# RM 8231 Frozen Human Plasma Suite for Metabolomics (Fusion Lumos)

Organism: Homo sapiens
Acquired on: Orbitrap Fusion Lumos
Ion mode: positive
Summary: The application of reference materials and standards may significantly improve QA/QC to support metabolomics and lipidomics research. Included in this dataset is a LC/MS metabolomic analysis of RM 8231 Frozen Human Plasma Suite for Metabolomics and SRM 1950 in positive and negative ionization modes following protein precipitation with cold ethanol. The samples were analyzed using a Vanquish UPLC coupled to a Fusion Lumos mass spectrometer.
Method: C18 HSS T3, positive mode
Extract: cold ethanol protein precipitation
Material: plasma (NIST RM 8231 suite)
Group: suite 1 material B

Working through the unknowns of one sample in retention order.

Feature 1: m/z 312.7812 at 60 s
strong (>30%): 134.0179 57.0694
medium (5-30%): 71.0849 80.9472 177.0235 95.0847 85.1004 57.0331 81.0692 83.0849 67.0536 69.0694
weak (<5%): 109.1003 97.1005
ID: Reads as salt cluster ion (Cl5Na6+). A better scan would help confirm this. Confidence 0.87.

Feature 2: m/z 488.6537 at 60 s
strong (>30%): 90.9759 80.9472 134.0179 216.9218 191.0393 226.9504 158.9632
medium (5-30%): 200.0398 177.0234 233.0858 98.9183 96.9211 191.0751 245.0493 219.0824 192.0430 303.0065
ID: Likely inorganic or metal-containing ion. Confidence 0.80.

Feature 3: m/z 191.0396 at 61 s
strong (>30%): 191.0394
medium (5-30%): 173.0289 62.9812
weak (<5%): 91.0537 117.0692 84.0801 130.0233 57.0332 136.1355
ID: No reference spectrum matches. No confident formula. Losses from the precursor: H2O to 173.0289. Low-mass fragments fit 117.0692 C9H9+.

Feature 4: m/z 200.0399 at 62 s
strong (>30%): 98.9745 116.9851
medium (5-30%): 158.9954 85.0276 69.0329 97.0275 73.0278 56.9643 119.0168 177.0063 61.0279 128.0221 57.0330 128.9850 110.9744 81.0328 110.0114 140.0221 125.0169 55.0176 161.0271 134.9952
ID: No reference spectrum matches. No confident formula.

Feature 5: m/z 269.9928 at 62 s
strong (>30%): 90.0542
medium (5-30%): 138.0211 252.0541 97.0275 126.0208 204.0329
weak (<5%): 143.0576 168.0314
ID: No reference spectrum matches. No confident formula.

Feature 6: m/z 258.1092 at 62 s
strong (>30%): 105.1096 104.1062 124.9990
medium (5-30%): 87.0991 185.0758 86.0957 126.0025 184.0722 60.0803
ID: Ion formula C8H21NO6P+; adduct and structure open.

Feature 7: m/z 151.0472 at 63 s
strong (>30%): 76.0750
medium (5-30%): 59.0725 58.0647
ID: Ion formula C5H8N2NaO2+; adduct and structure open. This ion alone may not settle the call. Much of the strong signal is not assigned to this ion.

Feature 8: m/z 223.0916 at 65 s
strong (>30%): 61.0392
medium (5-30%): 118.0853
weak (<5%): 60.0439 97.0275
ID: [M+H]+ of C7H14N2O6; best candidate, uncertain: NC(=O)NC1OC(CO)C(O)C(O)C1O. Confidence 0.54.
Chance of each structure for C7H14N2O6 [M+H]+: NC(=O)NC1OC(CO)C(O)C(O)C1O, p=54%; other, p=46%
Annotated peaks: 118.0853 = C5H12NO2+ (loss of C2H3NO4); 97.0275 = C5H5O2+ (loss of C2H10N2O4); 60.0439 = C2H6NO+ (loss of C5H9NO5)

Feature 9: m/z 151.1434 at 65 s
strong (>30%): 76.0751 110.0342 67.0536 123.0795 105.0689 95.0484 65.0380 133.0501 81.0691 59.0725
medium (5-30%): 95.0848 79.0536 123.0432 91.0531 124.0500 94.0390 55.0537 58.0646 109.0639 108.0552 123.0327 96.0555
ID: Ion formula C6H19N2O2+; adduct and structure open. A better scan would help confirm this.

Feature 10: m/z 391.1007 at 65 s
strong (>30%): 149.0221 391.1003
medium (5-30%): 271.0582 71.0848 229.0477 57.0693 203.0509 331.0795 373.0894 167.0323
weak (<5%): 185.0406 313.0674 211.0383
ID: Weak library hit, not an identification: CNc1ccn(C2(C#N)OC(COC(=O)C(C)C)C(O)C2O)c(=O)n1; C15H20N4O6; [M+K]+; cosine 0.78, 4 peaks. No confident formula. Losses from the precursor: C6H10O5 to 229.0477. Low-mass fragments fit 71.0848 C5H11+, 57.0693 C4H9+.

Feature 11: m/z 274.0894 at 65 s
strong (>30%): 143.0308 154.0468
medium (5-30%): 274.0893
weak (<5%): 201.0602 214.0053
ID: Likely CC(NC(C=O)C(O)C(O)C(O)CO)C(=O)O (C9H17NO7, [M+Na]+). Confidence 0.81.
Chance of each structure for C9H17NO7 [M+Na]+: CC(NC(C=O)C(O)C(O)C(O)CO)C(=O)O, p=81%; CC(NC1C(O)OC(CO)C(O)C1O)C(=O)O (in silico), p=3%; other, p=16%
Annotated peaks: 274.0893 = C9H17NNaO7+ precursor; 154.0468 = C5H9NNaO3+ (loss of C4H8O4); 143.0308 = C4H8NaO4+ (loss of C5H9NO3)

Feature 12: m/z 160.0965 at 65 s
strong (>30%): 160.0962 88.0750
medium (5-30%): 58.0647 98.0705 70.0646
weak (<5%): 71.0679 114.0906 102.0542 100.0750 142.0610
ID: [M+H]+ of C7H13NO3; best candidate, uncertain: Betonicine, C[N+]1(C)CC(O)CC1C(=O)[O-]. Confidence 0.66.
Chance of each structure for C7H13NO3 [M+H]+: Betonicine, C[N+]1(C)CC(O)CC1C(=O)[O-], p=66%; other, p=34%
Annotated peaks: 160.0962 = C7H14NO3+ precursor; 114.0906 = C6H12NO+ (loss of CH2O2); 102.0542 = C4H8NO2+ (loss of C3H6O); 88.0750 = C4H10NO+ (loss of C3H4O2); 70.0646 = C4H8N+ (loss of C3H6O3); 58.0647 = C3H8N+ (loss of C4H6O3)

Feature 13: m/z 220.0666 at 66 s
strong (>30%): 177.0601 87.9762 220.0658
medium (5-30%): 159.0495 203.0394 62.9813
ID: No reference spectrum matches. No confident formula. Losses from the precursor: NH3 to 203.0394, HNCO to 177.0601.

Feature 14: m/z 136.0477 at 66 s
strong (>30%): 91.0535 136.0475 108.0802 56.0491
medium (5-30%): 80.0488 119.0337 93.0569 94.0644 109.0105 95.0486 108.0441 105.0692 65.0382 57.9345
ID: Ion formula probably C4H7N3NaO+. This ion alone may not settle the call.

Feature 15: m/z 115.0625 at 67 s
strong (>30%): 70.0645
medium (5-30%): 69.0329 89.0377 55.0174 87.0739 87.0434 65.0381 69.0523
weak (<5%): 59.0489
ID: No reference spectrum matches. No confident formula. Low-mass fragments fit 87.0434 C4H7O2+, 70.0645 C4H8N+, 69.0329 C4H5O+, 55.0174 C3H3O+. Possible markers: 70.0645 (proline immonium).
